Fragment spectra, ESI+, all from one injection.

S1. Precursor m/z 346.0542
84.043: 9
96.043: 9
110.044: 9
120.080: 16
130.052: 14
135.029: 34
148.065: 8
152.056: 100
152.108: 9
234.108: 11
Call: Best ion formula, uncertain: C10H13N5O7P+. Likely class: Purine nucleotides. (p = 0.73). Retention time: 0.6 min.
Assigned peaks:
  96.043: C5H6NO+
  110.044: C2H8NO4+
  120.080: C8H10N+

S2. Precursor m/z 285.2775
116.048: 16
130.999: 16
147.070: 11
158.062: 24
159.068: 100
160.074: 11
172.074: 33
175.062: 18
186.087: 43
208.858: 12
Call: No confident match or formula. Retention time: 6.3 min.

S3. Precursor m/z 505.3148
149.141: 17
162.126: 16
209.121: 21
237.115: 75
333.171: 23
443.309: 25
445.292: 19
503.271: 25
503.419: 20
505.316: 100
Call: Neutral losses: C2H4O2 to 445.292. Retention time: 9.0 min.

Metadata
Sample origin: Pseudomonas aeruginosa
Instrument: maXis
Preparation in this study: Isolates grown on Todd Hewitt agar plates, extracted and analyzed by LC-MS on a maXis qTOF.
Medium: Todd Hewitt agar
Material: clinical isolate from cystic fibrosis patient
Title: CF Strains Todd Hewitt Agar
Repository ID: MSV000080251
